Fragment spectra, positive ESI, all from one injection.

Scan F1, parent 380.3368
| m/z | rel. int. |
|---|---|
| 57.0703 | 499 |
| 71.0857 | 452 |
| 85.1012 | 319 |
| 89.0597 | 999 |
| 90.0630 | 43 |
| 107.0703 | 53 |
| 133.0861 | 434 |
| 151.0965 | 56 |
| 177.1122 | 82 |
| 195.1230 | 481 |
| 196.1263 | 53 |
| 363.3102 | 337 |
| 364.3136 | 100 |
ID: [M+NH4]+ of C20H42O5; probably 3,6,9,12-Tetraoxatetracosan-1-ol, CCCCCCCCCCCCOCCOCCOCCOCCO or a near isomer. Likely class: Organooxygen compounds. Elutes at 352 s.
Chance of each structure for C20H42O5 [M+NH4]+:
3,6,9,12-Tetraoxatetracosan-1-ol, CCCCCCCCCCCCOCCOCCOCCOCCO (0.79)
2-[2-[2-[2-(5-methylundecoxy)ethoxy]ethoxy]ethoxy]ethanol, CCCCCCC(C)CCCCOCCOCCOCCOCCO (0.05)
not listed (0.16)
Annotated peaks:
363.3102 C20H43O5+ loss of NH3
195.1230 C8H19O5+
151.0965 C6H15O4+
107.0703 C4H11O3+
85.1012 C6H13+
71.0857 C5H11+
57.0703 C4H9+

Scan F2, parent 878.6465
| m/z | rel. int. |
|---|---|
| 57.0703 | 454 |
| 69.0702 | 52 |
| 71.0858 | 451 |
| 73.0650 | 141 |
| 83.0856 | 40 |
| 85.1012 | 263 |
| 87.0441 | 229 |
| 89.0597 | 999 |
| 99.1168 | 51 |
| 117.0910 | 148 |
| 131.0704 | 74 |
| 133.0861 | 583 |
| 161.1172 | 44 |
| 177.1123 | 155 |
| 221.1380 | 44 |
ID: Low-mass fragments fit 133.0861 C6H13O3+, 131.0704 C6H11O3+, 117.0910 C6H13O2+, 99.1168 C7H15+, 89.0597 C4H9O2+, 87.0441 C4H7O2+, 85.1012 C6H13+, 73.0650 C4H9O+, 71.0858 C5H11+, 69.0702 C5H9+, 57.0703 C4H9+. Formula: undetermined. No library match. Elutes at 352 s.

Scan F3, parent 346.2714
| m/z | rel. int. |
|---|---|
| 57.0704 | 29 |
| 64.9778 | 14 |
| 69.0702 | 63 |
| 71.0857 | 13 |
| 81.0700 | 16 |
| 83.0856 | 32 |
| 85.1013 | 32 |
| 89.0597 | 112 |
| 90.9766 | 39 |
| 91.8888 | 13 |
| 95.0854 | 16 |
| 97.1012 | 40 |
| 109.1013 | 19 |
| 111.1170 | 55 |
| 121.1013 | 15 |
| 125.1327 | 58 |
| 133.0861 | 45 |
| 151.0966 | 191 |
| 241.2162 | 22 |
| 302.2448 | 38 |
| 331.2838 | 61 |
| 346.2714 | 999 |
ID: Tentative composition C20H37NNaO2+. This ion alone may not settle the call. Elutes at 353 s.
Annotated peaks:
346.2714 C20H37NNaO2+ precursor
302.2448 C18H33NNaO+ loss of C2H4O
241.2162 C15H29O2+
125.1327 C9H17+
121.1013 C9H13+
111.1170 C8H15+
109.1013 C8H13+
97.1012 C7H13+
95.0854 C7H11+
85.1013 C6H13+
83.0856 C6H11+
81.0700 C6H9+
71.0857 C5H11+
69.0702 C5H9+
57.0704 C4H9+

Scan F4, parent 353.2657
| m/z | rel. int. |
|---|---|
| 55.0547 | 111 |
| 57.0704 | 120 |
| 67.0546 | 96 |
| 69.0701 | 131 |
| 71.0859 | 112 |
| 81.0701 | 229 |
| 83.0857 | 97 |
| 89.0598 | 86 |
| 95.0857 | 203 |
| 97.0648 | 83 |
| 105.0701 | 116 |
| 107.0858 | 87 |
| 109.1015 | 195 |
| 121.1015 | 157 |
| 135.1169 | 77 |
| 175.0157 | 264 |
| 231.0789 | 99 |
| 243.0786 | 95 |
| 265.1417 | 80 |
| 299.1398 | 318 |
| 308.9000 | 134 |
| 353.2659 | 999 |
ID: Ion C19H38NaO4+, likely [M+Na]+ of C19H38O4; structure open. This ion alone may not settle the call. Elutes at 354 s.
Annotated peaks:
353.2659 C19H38NaO4+ precursor
135.1169 C10H15+
121.1015 C9H13+
109.1015 C8H13+
107.0858 C8H11+
105.0701 C8H9+
97.0648 C6H9O+
95.0857 C7H11+
83.0857 C6H11+
81.0701 C6H9+
71.0859 C5H11+
69.0701 C5H9+
67.0546 C5H7+
57.0704 C4H9+
55.0547 C4H7+

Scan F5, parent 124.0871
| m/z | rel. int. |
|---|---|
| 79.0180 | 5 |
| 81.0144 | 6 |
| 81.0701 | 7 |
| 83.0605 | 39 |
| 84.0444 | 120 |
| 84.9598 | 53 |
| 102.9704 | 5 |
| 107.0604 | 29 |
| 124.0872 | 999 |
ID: Tentative composition C6H10N3+. Elutes at 357 s.

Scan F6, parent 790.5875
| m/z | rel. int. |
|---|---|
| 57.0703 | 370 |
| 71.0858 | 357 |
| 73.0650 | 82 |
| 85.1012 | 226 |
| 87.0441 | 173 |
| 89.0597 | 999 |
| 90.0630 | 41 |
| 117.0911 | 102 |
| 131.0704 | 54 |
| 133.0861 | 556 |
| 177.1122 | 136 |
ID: Ion C39H84NO14+, likely [M+NH4]+ of C39H80O14; structure open. Elutes at 359 s.
Chance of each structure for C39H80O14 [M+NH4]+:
CCCCCCCCCCCCCOCCOCCOCCOCCOCCOCCOCCOCCOCCOCCOCCOCCOCCO (0.26)
CC(C)CCCCCCCCCCOCCOCCOCCOCCOCCOCCOCCOCCOCCOCCOCCOCCOCCO (0.05)
not listed (0.69)
Annotated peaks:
177.1122 C8H17O4+
133.0861 C6H13O3+
131.0704 C6H11O3+
117.0911 C6H13O2+
89.0597 C4H9O2+
87.0441 C4H7O2+
85.1012 C6H13+
73.0650 C4H9O+
71.0858 C5H11+
57.0703 C4H9+

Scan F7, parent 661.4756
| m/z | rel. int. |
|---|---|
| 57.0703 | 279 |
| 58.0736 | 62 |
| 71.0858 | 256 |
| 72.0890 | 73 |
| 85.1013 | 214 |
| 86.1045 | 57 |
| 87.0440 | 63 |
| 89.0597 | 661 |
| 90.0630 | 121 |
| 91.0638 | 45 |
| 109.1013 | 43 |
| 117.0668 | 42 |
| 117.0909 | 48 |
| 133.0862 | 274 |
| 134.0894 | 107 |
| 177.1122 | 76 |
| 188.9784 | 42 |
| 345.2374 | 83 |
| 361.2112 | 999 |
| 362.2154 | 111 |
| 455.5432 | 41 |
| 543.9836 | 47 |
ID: Low-mass fragments fit 133.0862 C6H13O3+, 89.0597 C4H9O2+, 87.0440 C4H7O2+, 85.1013 C6H13+, 71.0858 C5H11+, 57.0703 C4H9+. Formula: undetermined. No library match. Elutes at 360 s.

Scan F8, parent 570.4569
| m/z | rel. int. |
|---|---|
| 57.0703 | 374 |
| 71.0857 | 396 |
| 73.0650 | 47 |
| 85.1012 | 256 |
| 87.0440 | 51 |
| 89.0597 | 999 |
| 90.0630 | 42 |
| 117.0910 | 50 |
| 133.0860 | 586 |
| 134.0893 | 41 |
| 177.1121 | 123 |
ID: Tentatively CCCCCCCCCCCCCOCCOCCOCCOCCOCCOCCOCCOCCO or a related isomer (C29H60O9, [M+NH4]+). Likely class: Organooxygen compounds. Elutes at 362 s.
Chance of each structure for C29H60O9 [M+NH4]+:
CCCCCCCCCCCCCOCCOCCOCCOCCOCCOCCOCCOCCO (0.41)
CC(C)CCCCCCCCCCOCCOCCOCCOCCOCCOCCOCCOCCO (0.10)
not listed (0.49)
Annotated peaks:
177.1121 C8H17O4+
133.0860 C6H13O3+
117.0910 C6H13O2+
89.0597 C4H9O2+
87.0440 C4H7O2+
85.1012 C6H13+
73.0650 C4H9O+
71.0857 C5H11+
57.0703 C4H9+

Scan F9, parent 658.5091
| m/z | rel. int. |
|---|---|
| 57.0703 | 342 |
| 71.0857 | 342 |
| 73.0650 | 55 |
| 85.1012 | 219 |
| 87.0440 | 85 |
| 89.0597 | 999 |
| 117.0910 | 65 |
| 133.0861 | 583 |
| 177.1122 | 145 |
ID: Tentatively C13-Alcohol-10-ethoxylate, CCCCCCCCCCCCCOCCOCCOCCOCCOCCOCCOCCOCCOCCOCCO or a related isomer (C33H68O11, [M+NH4]+). Likely class: Organooxygen compounds. Elutes at 362 s.
Chance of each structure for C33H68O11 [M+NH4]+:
C13-Alcohol-10-ethoxylate, CCCCCCCCCCCCCOCCOCCOCCOCCOCCOCCOCCOCCOCCOCCO (0.38)
CC(C)CCCCCCCCCCOCCOCCOCCOCCOCCOCCOCCOCCOCCOCCO (0.04)
not listed (0.58)
Annotated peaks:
177.1122 C8H17O4+
133.0861 C6H13O3+
117.0910 C6H13O2+
89.0597 C4H9O2+
87.0440 C4H7O2+
85.1012 C6H13+
73.0650 C4H9O+
71.0857 C5H11+
57.0703 C4H9+

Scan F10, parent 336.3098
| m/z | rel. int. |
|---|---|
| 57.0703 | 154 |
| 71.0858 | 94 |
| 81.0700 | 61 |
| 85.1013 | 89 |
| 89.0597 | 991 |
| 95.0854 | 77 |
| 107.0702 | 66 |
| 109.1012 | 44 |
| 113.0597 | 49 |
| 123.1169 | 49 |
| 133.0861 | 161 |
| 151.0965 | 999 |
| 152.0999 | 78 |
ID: Tentatively Triethylene Glycol Monododecyl Ether, CCCCCCCCCCCCOCCOCCOCCO or a related isomer (C18H38O4, [M+NH4]+). Elutes at 363 s.
Chance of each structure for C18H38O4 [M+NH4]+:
Triethylene Glycol Monododecyl Ether, CCCCCCCCCCCCOCCOCCOCCO (0.50)
not listed (0.50)
Annotated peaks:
151.0965 C6H15O4+
123.1169 C9H15+
113.0597 C6H9O2+
109.1012 C8H13+
107.0702 C4H11O3+
95.0854 C7H11+
85.1013 C6H13+
81.0700 C6H9+
71.0858 C5H11+
57.0703 C4H9+

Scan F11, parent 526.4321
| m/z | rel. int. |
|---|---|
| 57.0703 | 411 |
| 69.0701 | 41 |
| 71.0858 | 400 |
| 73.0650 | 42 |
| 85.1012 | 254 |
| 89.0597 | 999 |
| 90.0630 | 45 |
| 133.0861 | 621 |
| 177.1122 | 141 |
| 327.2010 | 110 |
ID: Tentatively CCCCCCCCCCCCCOCCOCCOCCOCCOCCOCCOCCO or a related isomer (C27H56O8, [M+NH4]+). Elutes at 365 s.
Chance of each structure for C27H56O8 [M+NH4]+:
CCCCCCCCCCCCCOCCOCCOCCOCCOCCOCCOCCO (0.69)
CC(C)CCCCCCCCCCOCCOCCOCCOCCOCCOCCOCCO (0.04)
not listed (0.27)
Annotated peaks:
327.2010 C14H31O8+
85.1012 C6H13+
73.0650 C4H9O+
71.0858 C5H11+
69.0701 C5H9+
57.0703 C4H9+

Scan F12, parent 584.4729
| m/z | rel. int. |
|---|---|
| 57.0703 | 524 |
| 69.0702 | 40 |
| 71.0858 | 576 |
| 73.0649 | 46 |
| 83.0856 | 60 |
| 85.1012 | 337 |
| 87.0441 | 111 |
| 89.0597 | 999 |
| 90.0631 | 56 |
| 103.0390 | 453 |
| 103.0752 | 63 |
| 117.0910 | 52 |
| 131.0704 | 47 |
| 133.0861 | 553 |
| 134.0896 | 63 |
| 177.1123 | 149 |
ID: Tentatively CCCCCCCCCCCCCCOCCOCCOCCOCCOCCOCCOCCOCCO or a related isomer (C30H62O9, [M+NH4]+). Elutes at 369 s.
Chance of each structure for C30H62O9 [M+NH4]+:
CCCCCCCCCCCCCCOCCOCCOCCOCCOCCOCCOCCOCCO (0.50)
not listed (0.50)
Annotated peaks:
177.1123 C8H17O4+
133.0861 C6H13O3+
131.0704 C6H11O3+
117.0910 C6H13O2+
103.0752 C5H11O2+
103.0390 C4H7O3+
89.0597 C4H9O2+
87.0441 C4H7O2+
85.1012 C6H13+
83.0856 C6H11+
73.0649 C4H9O+
71.0858 C5H11+
69.0702 C5H9+
57.0703 C4H9+

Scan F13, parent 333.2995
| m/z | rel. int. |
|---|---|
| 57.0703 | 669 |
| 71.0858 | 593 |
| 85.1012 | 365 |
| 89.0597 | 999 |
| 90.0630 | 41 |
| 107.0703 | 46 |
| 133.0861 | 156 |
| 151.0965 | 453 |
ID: Tentatively 2-[2-(2-tridecoxyethoxy)ethoxy]ethanol, CCCCCCCCCCCCCOCCOCCOCCO or a related isomer (C19H40O4, [M+H]+). Elutes at 371 s.
Chance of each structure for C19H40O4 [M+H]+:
2-[2-(2-tridecoxyethoxy)ethoxy]ethanol, CCCCCCCCCCCCCOCCOCCOCCO (0.65)
2-[2-[2-(11-methyldodecoxy)ethoxy]ethoxy]ethanol, CC(C)CCCCCCCCCCOCCOCCOCCO (0.04)
not listed (0.31)
Annotated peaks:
151.0965 C6H15O4+
107.0703 C4H11O3+
85.1012 C6H13+
71.0858 C5H11+
57.0703 C4H9+

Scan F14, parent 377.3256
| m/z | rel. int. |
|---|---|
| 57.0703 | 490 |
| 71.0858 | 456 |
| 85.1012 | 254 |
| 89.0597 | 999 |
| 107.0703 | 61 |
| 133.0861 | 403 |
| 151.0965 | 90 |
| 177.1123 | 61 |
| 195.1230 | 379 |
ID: Tentatively 2-[2-[2-(2-tridecoxyethoxy)ethoxy]ethoxy]ethanol, CCCCCCCCCCCCCOCCOCCOCCOCCO or a related isomer (C21H44O5, [M+H]+). Elutes at 371 s.
Chance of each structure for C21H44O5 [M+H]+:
2-[2-[2-(2-tridecoxyethoxy)ethoxy]ethoxy]ethanol, CCCCCCCCCCCCCOCCOCCOCCOCCO (0.58)
not listed (0.42)
Annotated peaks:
195.1230 C8H19O5+
151.0965 C6H15O4+
107.0703 C4H11O3+
85.1012 C6H13+
71.0858 C5H11+
57.0703 C4H9+

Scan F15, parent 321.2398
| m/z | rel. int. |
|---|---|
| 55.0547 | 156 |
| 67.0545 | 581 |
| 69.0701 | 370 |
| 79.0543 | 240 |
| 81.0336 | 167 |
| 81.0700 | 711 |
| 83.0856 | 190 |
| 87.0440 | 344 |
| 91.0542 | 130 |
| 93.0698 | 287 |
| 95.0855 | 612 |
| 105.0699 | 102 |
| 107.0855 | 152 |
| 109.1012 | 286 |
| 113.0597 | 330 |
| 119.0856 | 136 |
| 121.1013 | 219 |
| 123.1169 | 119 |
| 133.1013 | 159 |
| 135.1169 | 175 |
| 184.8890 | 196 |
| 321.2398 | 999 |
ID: Tentative composition C18H34NaO3+. Elutes at 372 s.
Annotated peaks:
321.2398 C18H34NaO3+ precursor
135.1169 C10H15+
133.1013 C10H13+
123.1169 C9H15+
121.1013 C9H13+
119.0856 C9H11+
113.0597 C6H9O2+
109.1012 C8H13+
107.0855 C8H11+
105.0699 C8H9+
95.0855 C7H11+
93.0698 C7H9+
91.0542 C7H7+
87.0440 C4H7O2+
83.0856 C6H11+
81.0700 C6H9+
81.0336 C5H5O+
79.0543 C6H7+
69.0701 C5H9+
67.0545 C5H7+
55.0547 C4H7+

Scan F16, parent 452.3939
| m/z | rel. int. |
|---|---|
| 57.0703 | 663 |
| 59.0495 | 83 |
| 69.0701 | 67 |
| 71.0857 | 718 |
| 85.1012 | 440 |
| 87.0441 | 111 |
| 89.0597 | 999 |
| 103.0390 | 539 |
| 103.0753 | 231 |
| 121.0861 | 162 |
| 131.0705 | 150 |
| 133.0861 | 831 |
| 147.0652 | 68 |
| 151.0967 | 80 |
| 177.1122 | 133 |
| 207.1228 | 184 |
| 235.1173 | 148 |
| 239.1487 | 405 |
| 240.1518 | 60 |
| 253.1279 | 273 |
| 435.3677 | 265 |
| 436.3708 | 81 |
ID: Tentatively CCCCCCCCCCCCCCOCCOCCOCCOCCOCCO or a related isomer (C24H50O6, [M+NH4]+). Likely class: Organooxygen compounds. Elutes at 373 s.
Chance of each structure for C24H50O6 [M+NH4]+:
CCCCCCCCCCCCCCOCCOCCOCCOCCOCCO (0.56)
not listed (0.44)
Annotated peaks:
435.3677 C24H51O6+ loss of NH3
239.1487 C10H23O6+
207.1228 C9H19O5+
151.0967 C6H15O4+
147.0652 C6H11O4+
131.0705 C6H11O3+
121.0861 C5H13O3+
103.0753 C5H11O2+
103.0390 C4H7O3+
87.0441 C4H7O2+
85.1012 C6H13+
71.0857 C5H11+
69.0701 C5H9+
59.0495 C3H7O+
57.0703 C4H9+

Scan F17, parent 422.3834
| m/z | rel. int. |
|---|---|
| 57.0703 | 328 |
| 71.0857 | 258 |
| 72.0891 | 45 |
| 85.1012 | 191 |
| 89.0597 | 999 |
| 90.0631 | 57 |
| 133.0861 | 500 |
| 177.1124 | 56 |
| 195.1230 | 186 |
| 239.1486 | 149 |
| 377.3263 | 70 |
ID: Tentatively 2-[2-[2-(2-pentadecoxyethoxy)ethoxy]ethoxy]ethanol, CCCCCCCCCCCCCCCOCCOCCOCCOCCO or a related isomer (C23H48O5, [M+NH4]+). Likely class: Organooxygen compounds. Elutes at 375 s.
Chance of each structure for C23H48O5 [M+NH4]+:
2-[2-[2-(2-pentadecoxyethoxy)ethoxy]ethoxy]ethanol, CCCCCCCCCCCCCCCOCCOCCOCCOCCO (0.58)
not listed (0.42)
Annotated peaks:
377.3263 C21H45O5+ loss of C2H7N
195.1230 C8H19O5+
85.1012 C6H13+
71.0857 C5H11+
57.0703 C4H9+

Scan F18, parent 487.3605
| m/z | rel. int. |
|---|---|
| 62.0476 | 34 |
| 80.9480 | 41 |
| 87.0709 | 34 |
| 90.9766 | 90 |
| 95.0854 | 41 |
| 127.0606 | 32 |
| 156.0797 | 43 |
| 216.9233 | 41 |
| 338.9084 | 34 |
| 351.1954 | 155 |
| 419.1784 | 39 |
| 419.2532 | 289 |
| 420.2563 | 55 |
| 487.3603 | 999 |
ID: Composition C25H52NaO7+; not identified further. This ion alone may not settle the call. Elutes at 375 s.

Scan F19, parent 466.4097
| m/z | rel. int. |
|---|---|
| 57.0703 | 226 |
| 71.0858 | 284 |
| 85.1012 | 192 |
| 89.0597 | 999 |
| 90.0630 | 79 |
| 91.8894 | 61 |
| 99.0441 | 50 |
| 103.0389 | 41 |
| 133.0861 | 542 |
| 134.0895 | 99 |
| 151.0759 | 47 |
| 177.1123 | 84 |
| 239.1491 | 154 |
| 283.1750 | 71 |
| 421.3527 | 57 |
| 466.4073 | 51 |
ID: Tentatively CCCCCCCCCCCCCCCOCCOCCOCCOCCOCCO or a related isomer (C25H52O6, [M+NH4]+). Likely class: Organooxygen compounds. Elutes at 376 s.
Chance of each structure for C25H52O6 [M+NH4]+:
CCCCCCCCCCCCCCCOCCOCCOCCOCCOCCO (0.55)
not listed (0.45)
Annotated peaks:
466.4073 C25H56NO6+ precursor
421.3527 C23H49O6+ loss of C2H7N
239.1491 C10H23O6+
151.0759 C9H11O2+
103.0389 C4H7O3+
99.0441 C5H7O2+
85.1012 C6H13+
71.0858 C5H11+
57.0703 C4H9+

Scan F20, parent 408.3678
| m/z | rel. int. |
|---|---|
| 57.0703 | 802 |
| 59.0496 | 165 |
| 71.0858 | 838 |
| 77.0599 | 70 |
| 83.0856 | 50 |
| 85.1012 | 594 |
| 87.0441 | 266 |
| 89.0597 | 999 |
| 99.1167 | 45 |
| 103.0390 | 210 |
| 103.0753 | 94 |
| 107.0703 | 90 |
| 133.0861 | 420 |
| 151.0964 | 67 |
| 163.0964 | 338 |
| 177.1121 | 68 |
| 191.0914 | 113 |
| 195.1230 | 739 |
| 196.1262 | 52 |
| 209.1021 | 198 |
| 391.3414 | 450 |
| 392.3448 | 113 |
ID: Tentatively 2-[2-[2-(2-tetradecoxyethoxy)ethoxy]ethoxy]ethanol, CCCCCCCCCCCCCCOCCOCCOCCOCCO or a related isomer (C22H46O5, [M+NH4]+). Elutes at 377 s.
Chance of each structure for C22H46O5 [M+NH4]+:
2-[2-[2-(2-tetradecoxyethoxy)ethoxy]ethoxy]ethanol, CCCCCCCCCCCCCCOCCOCCOCCOCCO (0.20)
not listed (0.80)
Annotated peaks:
391.3414 C22H47O5+ loss of NH3
195.1230 C8H19O5+
163.0964 C7H15O4+
151.0964 C6H15O4+
107.0703 C4H11O3+
103.0753 C5H11O2+
103.0390 C4H7O3+
99.1167 C7H15+
87.0441 C4H7O2+
85.1012 C6H13+
83.0856 C6H11+
77.0599 C3H9O2+
71.0858 C5H11+
59.0496 C3H7O+
57.0703 C4H9+

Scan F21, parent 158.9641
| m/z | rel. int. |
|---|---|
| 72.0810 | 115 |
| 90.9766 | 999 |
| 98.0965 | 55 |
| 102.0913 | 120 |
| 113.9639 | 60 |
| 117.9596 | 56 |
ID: Reads as inorganic or metal-containing ion. A better scan would help confirm this. Elutes at 377 s.

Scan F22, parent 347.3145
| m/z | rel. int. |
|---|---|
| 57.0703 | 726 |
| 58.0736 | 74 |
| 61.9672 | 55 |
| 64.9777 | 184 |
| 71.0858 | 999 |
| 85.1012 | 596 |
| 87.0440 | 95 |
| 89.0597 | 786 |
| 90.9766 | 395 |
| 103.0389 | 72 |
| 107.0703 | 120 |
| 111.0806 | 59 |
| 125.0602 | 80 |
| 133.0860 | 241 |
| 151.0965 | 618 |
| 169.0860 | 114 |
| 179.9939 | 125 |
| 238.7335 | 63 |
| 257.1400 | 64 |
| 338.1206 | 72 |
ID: Tentatively 2-[2-(2-tetradecoxyethoxy)ethoxy]ethanol, CCCCCCCCCCCCCCOCCOCCOCCO or a related isomer (C20H42O4, [M+H]+). Likely class: Organooxygen compounds. Elutes at 378 s.
Chance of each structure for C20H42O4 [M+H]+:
2-[2-(2-tetradecoxyethoxy)ethoxy]ethanol, CCCCCCCCCCCCCCOCCOCCOCCO (0.68)
not listed (0.32)
Annotated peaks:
151.0965 C6H15O4+
111.0806 C7H11O+
107.0703 C4H11O3+
103.0389 C4H7O3+
87.0440 C4H7O2+
85.1012 C6H13+
71.0858 C5H11+
57.0703 C4H9+

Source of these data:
Organism or sample type: Homo sapiens
Mass spectrometer: Q Exactive
Study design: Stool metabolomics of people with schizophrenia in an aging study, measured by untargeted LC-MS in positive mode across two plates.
Clinical group: schizophrenia
Material: stool
Method: positive mode, Q Exactive
Study: Schizophrenia and aging study
